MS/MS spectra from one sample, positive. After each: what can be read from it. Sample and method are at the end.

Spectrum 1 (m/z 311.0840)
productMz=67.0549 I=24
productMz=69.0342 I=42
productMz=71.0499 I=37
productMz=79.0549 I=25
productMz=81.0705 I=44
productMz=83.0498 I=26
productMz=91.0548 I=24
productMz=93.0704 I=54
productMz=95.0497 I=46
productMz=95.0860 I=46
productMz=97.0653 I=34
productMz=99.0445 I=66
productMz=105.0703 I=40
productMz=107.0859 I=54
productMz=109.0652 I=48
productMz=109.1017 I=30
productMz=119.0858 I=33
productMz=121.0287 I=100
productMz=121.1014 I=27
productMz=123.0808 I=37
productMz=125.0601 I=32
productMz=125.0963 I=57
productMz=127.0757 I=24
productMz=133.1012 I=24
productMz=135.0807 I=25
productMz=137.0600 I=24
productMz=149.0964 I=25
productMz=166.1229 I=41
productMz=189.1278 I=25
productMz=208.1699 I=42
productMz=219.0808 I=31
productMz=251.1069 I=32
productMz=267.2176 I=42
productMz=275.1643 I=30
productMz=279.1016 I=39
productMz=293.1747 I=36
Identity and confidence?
Low-mass fragments fit 119.0858 C9H11+, 109.1017 C8H13+, 107.0859 C8H11+, 105.0703 C8H9+, 95.0860 C7H11+, 93.0704 C7H9+, 91.0548 C7H7+, 83.0498 C5H7O+, 81.0705 C6H9+, 79.0549 C6H7+, 71.0499 C4H7O+, 69.0342 C4H5O+, 67.0549 C5H7+. Tentative formulas, best first: C18H16O3P+, score 0.41; C19H16ClO2+, score 0.14. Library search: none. Elutes at 3.4 min.

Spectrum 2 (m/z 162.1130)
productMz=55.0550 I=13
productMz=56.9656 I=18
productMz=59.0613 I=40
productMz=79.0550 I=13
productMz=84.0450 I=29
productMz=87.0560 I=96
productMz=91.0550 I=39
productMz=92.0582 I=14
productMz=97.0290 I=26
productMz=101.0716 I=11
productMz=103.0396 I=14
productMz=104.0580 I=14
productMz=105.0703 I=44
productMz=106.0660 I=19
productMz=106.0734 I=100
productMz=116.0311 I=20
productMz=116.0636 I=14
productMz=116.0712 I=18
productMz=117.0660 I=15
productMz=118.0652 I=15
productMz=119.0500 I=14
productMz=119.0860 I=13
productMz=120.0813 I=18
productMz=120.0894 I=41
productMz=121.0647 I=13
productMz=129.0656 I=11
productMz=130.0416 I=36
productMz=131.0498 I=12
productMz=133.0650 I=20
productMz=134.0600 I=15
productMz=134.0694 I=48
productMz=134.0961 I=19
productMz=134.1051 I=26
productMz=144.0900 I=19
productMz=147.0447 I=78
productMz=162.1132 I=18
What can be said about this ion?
Tentative composition C7H16NO3+. Much of the strong signal is not assigned to this ion. Elutes at 3.4 min.

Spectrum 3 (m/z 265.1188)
productMz=103.0547 I=5 annotation=C8H7+
productMz=115.0545 I=19 annotation=C9H7+
productMz=117.0702 I=42 annotation=C9H9+
productMz=129.0700 I=5 annotation=C10H9+
productMz=145.0649 I=90 annotation=C10H9O+
productMz=147.0807 I=4 annotation=C10H11O+
productMz=155.0604 I=10 annotation=C10H7N2+
productMz=156.0571 I=21 annotation=C11H8O+•
productMz=161.0597 I=4 annotation=C10H9O2+
productMz=173.0599 I=100 annotation=C11H9O2+
productMz=190.0626 I=41 annotation=C11H10O3+•
productMz=202.0629 I=5
productMz=203.0705 I=15 annotation=C12H11O3+
productMz=205.0860 I=89 annotation=C12H13O3+
productMz=217.0860 I=59
productMz=235.0965 I=9
What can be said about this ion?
Likely formula C13H16N2O4 ([M+H]+, ion C13H17N2O4+). Confidence 0.76. Elutes at 3.4 min.

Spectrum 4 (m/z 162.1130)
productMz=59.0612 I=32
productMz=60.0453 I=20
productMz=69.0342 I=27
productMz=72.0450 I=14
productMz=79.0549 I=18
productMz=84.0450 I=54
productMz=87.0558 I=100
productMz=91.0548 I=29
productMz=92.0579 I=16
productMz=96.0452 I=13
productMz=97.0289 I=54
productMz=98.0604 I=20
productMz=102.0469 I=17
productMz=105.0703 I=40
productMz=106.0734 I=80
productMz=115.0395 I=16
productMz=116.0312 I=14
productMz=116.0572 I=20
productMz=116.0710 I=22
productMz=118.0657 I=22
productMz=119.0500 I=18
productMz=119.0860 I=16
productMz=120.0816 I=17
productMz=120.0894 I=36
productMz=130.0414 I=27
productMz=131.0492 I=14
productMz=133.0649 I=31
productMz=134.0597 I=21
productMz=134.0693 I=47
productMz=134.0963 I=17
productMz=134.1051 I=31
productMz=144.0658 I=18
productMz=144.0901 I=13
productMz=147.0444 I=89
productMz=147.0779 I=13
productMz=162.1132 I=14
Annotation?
Tentative composition C7H16NO3+. Much of the strong signal is not assigned to this ion. Elutes at 3.4 min.

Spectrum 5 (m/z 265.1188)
productMz=91.0547 I=5 annotation=C7H7+
productMz=93.0704 I=5 annotation=C7H9+
productMz=99.0445 I=6 annotation=C5H7O2+
productMz=103.0546 I=4 annotation=C8H7+
productMz=105.0705 I=4 annotation=C8H9+
productMz=115.0546 I=19 annotation=C9H7+
productMz=117.0703 I=38 annotation=C9H9+
productMz=119.0858 I=5 annotation=C9H11+
productMz=129.0701 I=4 annotation=C10H9+
productMz=145.0650 I=78 annotation=C10H9O+
productMz=147.0809 I=6 annotation=C10H11O+
productMz=155.0604 I=9 annotation=C10H7N2+
productMz=156.0570 I=16 annotation=C11H8O+•
productMz=157.0647 I=4 annotation=C11H9O+
productMz=173.0599 I=100 annotation=C11H9O2+
productMz=175.0759 I=4 annotation=C11H11O2+
productMz=187.0753 I=4 annotation=C12H11O2+
productMz=187.1122 I=4
productMz=190.0627 I=35 annotation=C11H10O3+•
productMz=202.0627 I=4
productMz=203.0705 I=16 annotation=C12H11O3+
productMz=205.0861 I=100 annotation=C12H13O3+
productMz=217.0860 I=61
productMz=235.0969 I=9
productMz=247.1321 I=6
Which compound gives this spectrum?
Likely formula C13H16N2O4 ([M+H]+, ion C13H17N2O4+). Confidence 0.76. Elutes at 3.4 min.

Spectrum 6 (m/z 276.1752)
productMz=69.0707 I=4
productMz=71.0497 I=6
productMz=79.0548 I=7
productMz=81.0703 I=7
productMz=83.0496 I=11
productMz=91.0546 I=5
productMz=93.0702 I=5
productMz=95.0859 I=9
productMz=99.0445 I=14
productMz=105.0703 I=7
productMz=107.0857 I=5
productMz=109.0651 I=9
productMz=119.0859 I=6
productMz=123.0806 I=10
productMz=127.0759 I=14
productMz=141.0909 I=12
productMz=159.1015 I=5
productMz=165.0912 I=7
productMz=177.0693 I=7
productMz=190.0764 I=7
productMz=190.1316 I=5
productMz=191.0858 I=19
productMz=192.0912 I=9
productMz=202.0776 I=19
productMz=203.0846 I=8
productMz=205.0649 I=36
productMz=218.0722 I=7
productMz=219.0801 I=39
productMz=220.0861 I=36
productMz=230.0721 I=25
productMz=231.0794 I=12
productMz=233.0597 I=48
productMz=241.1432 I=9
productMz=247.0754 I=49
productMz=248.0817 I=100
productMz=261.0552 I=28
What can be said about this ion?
Tentative composition C20H22N+. The call may need more than this one scan. Much of the strong signal is not assigned to this ion. Elutes at 3.4 min.

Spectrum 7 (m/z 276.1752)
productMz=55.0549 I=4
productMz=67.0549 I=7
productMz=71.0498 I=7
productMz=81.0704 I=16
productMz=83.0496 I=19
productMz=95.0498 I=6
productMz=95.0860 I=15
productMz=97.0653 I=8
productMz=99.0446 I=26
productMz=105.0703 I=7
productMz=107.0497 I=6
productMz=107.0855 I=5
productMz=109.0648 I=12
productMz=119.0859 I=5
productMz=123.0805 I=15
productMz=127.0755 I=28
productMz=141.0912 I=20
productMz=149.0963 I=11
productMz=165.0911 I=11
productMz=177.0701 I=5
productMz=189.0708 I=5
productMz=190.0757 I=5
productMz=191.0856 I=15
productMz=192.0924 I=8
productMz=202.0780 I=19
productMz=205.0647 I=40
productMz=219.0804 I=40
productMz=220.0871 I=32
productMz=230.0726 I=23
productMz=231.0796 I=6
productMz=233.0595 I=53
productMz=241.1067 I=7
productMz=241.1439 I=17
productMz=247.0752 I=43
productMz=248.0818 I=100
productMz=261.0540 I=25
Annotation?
Low-mass fragments fit 119.0859 C9H11+, 105.0703 C8H9+, 99.0446 C5H7O2+, 95.0860 C7H11+, 81.0704 C6H9+, 71.0498 C4H7O+, 67.0549 C5H7+. No confident formula. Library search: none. Elutes at 3.4 min.

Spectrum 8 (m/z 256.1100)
productMz=55.0551 I=71 annotation=C4H7+
productMz=69.0705 I=37 annotation=C5H9+
productMz=70.1026 I=45
productMz=71.0498 I=33 annotation=C4H7O+
productMz=79.0549 I=39 annotation=C6H7+
productMz=81.0705 I=69 annotation=C6H9+
productMz=83.0495 I=33 annotation=C5H7O+
productMz=86.0605 I=41 annotation=C4H8NO+
productMz=93.0702 I=39 annotation=C7H9+
productMz=95.0495 I=56 annotation=C6H7O+
productMz=95.0861 I=35 annotation=C7H11+
productMz=97.0653 I=27 annotation=C6H9O+
productMz=99.0443 I=37 annotation=C5H7O2+
productMz=101.0601 I=34 annotation=C5H9O2+
productMz=105.0698 I=26 annotation=C8H9+
productMz=107.0859 I=27 annotation=C8H11+
productMz=109.0650 I=37 annotation=C7H9O+
productMz=110.0684 I=29
productMz=111.0808 I=35 annotation=C7H11O+
productMz=123.0810 I=28 annotation=C8H11O+
productMz=153.0695 I=40
productMz=162.0616 I=26
productMz=167.0493 I=43 annotation=C9H10ClN+•
productMz=171.0673 I=31
productMz=181.0646 I=54 annotation=C10H12ClN+•
productMz=195.0439 I=47 annotation=C10H10ClNO+•
productMz=210.0690 I=91 annotation=C11H13ClNO+
productMz=210.1495 I=36
productMz=213.0545 I=100 annotation=C10H12ClNO2+•
productMz=220.1044 I=34
productMz=221.1175 I=31
productMz=238.0616 I=33
productMz=238.1459 I=55
productMz=239.1280 I=46
productMz=241.0494 I=80
productMz=245.0697 I=29
Identity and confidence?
Likely formula C13H18ClNO2 ([M+H]+, ion C13H19ClNO2+). A better scan would help confirm this. Confidence 0.73. Elutes at 3.4 min.
Structure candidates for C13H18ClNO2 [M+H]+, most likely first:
- hydroxybupropion, CC(NC(C)(C)CO)C(=O)c1cccc(Cl)c1 0.10
- Radafaxine, CC1NC(C)(C)COC1(O)c1cccc(Cl)c1 0.09
- not listed 0.81

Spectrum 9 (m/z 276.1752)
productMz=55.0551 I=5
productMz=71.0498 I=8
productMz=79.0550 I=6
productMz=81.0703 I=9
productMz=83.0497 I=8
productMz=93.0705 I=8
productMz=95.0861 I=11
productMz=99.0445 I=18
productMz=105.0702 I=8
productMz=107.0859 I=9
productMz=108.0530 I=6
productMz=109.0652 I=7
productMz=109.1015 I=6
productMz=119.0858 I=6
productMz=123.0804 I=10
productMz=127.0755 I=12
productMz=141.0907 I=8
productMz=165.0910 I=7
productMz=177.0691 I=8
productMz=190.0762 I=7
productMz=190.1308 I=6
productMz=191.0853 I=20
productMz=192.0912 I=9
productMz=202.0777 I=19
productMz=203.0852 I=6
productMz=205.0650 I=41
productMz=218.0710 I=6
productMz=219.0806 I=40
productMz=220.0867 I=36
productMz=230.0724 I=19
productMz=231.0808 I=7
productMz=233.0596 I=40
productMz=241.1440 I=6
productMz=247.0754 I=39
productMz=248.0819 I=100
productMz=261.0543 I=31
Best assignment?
Low-mass fragments fit 119.0858 C9H11+, 109.1015 C8H13+, 105.0702 C8H9+, 95.0861 C7H11+, 93.0705 C7H9+, 83.0497 C5H7O+, 81.0703 C6H9+, 79.0550 C6H7+, 71.0498 C4H7O+, 55.0551 C4H7+. No confident formula. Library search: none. Elutes at 3.4 min.

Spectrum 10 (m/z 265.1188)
productMz=103.0546 I=5 annotation=C8H7+
productMz=115.0545 I=20 annotation=C9H7+
productMz=117.0702 I=41 annotation=C9H9+
productMz=145.0649 I=84 annotation=C10H9O+
productMz=147.0806 I=4 annotation=C10H11O+
productMz=155.0604 I=9 annotation=C10H7N2+
productMz=156.0570 I=18 annotation=C11H8O+•
productMz=173.0598 I=100 annotation=C11H9O2+
productMz=190.0626 I=38 annotation=C11H10O3+•
productMz=202.0626 I=5
productMz=203.0705 I=15 annotation=C12H11O3+
productMz=205.0860 I=93 annotation=C12H13O3+
productMz=217.0860 I=59
productMz=235.0963 I=9
Best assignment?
Likely formula C13H16N2O4 ([M+H]+, ion C13H17N2O4+). Confidence 0.76. Elutes at 3.4 min.

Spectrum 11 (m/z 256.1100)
productMz=55.0551 I=85 annotation=C4H7+
productMz=56.9656 I=27
productMz=67.0549 I=39 annotation=C5H7+
productMz=70.1027 I=37
productMz=79.0550 I=32 annotation=C6H7+
productMz=81.0706 I=50 annotation=C6H9+
productMz=83.0498 I=41 annotation=C5H7O+
productMz=83.0863 I=33 annotation=C6H11+
productMz=86.0608 I=55 annotation=C4H8NO+
productMz=93.0704 I=66 annotation=C7H9+
productMz=95.0498 I=100 annotation=C6H7O+
productMz=95.0861 I=42 annotation=C7H11+
productMz=99.0445 I=67 annotation=C5H7O2+
productMz=101.0601 I=99 annotation=C5H9O2+
productMz=107.0860 I=33 annotation=C8H11+
productMz=108.0893 I=27
productMz=109.0653 I=47 annotation=C7H9O+
productMz=110.0686 I=35
productMz=111.0808 I=35 annotation=C7H11O+
productMz=129.0547 I=27
productMz=153.0694 I=29
productMz=171.0677 I=45
productMz=182.0719 I=28
productMz=195.0445 I=28 annotation=C10H10ClNO+•
productMz=210.0687 I=52 annotation=C11H13ClNO+
productMz=213.0556 I=65 annotation=C10H12ClNO2+•
productMz=220.1052 I=40
productMz=221.1179 I=56
productMz=235.1088 I=27
productMz=238.0611 I=26
productMz=238.1454 I=67
productMz=239.0923 I=80
productMz=239.1280 I=90
productMz=241.0507 I=55
productMz=245.0695 I=30
productMz=256.1068 I=75
Identity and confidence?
Likely formula C13H18ClNO2 ([M+H]+, ion C13H19ClNO2+). A better scan would help confirm this. Confidence 0.73. Elutes at 3.4 min.
Structure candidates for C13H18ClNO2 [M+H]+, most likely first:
- hydroxybupropion, CC(NC(C)(C)CO)C(=O)c1cccc(Cl)c1 0.10
- Radafaxine, CC1NC(C)(C)COC1(O)c1cccc(Cl)c1 0.09
- not listed 0.81

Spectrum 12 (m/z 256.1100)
productMz=55.0187 I=32 annotation=C3H3O+
productMz=55.0550 I=46 annotation=C4H7+
productMz=57.0706 I=26 annotation=C4H9+
productMz=67.0550 I=27 annotation=C5H7+
productMz=70.1046 I=32
productMz=71.0500 I=30 annotation=C4H7O+
productMz=79.0548 I=35 annotation=C6H7+
productMz=81.0704 I=48 annotation=C6H9+
productMz=83.0497 I=34 annotation=C5H7O+
productMz=91.0545 I=30 annotation=C7H7+
productMz=93.0703 I=61 annotation=C7H9+
productMz=95.0496 I=66 annotation=C6H7O+
productMz=95.0859 I=42 annotation=C7H11+
productMz=99.0446 I=52 annotation=C5H7O2+
productMz=101.0602 I=66 annotation=C5H9O2+
productMz=107.0859 I=34 annotation=C8H11+
productMz=109.0651 I=53 annotation=C7H9O+
productMz=110.0682 I=30
productMz=111.0805 I=28 annotation=C7H11O+
productMz=129.0547 I=34
productMz=153.0697 I=34
productMz=167.0490 I=35 annotation=C9H10ClN+•
productMz=171.0673 I=42
productMz=181.0642 I=35 annotation=C10H12ClN+•
productMz=192.1100 I=43
productMz=195.0442 I=37 annotation=C10H10ClNO+•
productMz=210.0684 I=89 annotation=C11H13ClNO+
productMz=213.0555 I=100 annotation=C10H12ClNO2+•
productMz=220.1054 I=53
productMz=220.1382 I=31
productMz=221.1167 I=40
productMz=238.1460 I=57
productMz=239.0912 I=42
productMz=239.1277 I=80
productMz=241.0495 I=96
productMz=256.1065 I=38
Annotation?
Likely formula C13H18ClNO2 ([M+H]+, ion C13H19ClNO2+). A better scan would help confirm this. Confidence 0.74. Elutes at 3.4 min.
Structure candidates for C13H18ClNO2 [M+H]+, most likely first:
- hydroxybupropion, CC(NC(C)(C)CO)C(=O)c1cccc(Cl)c1 0.10
- Radafaxine, CC1NC(C)(C)COC1(O)c1cccc(Cl)c1 0.09
- not listed 0.81

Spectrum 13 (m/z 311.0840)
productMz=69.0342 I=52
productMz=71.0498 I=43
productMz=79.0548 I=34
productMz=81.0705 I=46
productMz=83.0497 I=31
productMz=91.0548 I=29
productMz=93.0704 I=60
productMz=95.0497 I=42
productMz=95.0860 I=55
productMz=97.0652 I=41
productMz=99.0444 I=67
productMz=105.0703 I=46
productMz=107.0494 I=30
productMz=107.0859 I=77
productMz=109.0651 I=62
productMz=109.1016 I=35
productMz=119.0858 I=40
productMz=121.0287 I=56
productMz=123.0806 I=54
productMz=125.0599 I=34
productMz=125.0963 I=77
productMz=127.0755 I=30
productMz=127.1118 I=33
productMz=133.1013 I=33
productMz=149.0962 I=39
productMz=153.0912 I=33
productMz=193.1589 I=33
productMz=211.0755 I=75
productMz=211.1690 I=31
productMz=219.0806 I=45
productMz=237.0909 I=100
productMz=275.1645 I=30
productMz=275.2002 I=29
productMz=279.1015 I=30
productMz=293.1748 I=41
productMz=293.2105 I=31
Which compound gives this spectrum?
Low-mass fragments fit 119.0858 C9H11+, 109.1016 C8H13+, 107.0859 C8H11+, 105.0703 C8H9+, 95.0860 C7H11+, 93.0704 C7H9+, 91.0548 C7H7+, 83.0497 C5H7O+, 81.0705 C6H9+, 79.0548 C6H7+, 71.0498 C4H7O+, 69.0342 C4H5O+. Tentative formulas, best first: C18H16O3P+, score 0.45; C19H16ClO2+, score 0.42. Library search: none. Elutes at 3.4 min.

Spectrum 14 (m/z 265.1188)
productMz=91.0547 I=4 annotation=C7H7+
productMz=103.0546 I=5 annotation=C8H7+
productMz=115.0545 I=21 annotation=C9H7+
productMz=117.0701 I=42 annotation=C9H9+
productMz=129.0701 I=4 annotation=C10H9+
productMz=145.0649 I=92 annotation=C10H9O+
productMz=147.0805 I=5 annotation=C10H11O+
productMz=155.0604 I=9 annotation=C10H7N2+
productMz=156.0570 I=19 annotation=C11H8O+•
productMz=157.0648 I=4 annotation=C11H9O+
productMz=161.0597 I=4 annotation=C10H9O2+
productMz=173.0598 I=100 annotation=C11H9O2+
productMz=190.0625 I=39 annotation=C11H10O3+•
productMz=202.0625 I=5
productMz=203.0704 I=16 annotation=C12H11O3+
productMz=205.0860 I=84 annotation=C12H13O3+
productMz=217.0859 I=57
productMz=235.0965 I=9
What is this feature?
Likely formula C13H16N2O4 ([M+H]+, ion C13H17N2O4+). Confidence 0.76. Elutes at 3.4 min.

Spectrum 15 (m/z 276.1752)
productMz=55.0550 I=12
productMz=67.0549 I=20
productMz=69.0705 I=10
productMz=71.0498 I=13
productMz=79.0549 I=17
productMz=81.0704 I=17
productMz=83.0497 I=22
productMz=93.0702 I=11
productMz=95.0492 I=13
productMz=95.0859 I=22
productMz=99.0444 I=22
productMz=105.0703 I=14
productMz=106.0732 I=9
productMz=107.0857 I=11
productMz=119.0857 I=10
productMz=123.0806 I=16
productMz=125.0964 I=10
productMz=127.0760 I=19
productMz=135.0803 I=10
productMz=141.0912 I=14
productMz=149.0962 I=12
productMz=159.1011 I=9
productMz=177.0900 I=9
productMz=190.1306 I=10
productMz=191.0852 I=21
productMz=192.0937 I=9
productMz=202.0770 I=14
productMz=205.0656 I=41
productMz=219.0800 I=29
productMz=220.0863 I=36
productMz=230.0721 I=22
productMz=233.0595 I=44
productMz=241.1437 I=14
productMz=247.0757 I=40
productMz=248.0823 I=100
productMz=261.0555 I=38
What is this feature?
Tentative composition C20H22N+. The call may need more than this one scan. Elutes at 3.4 min.

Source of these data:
Source given for the study: chemicals
MS platform: Q Exactive Plus
Preparation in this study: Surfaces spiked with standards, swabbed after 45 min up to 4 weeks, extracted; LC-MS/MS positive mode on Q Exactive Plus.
Sample: material: phenylacetyl L-glutamine; time: 10080 min; setting: Floor surface; dose: 50 uM
Title: Swabbing Project Massive Documents data
MassIVE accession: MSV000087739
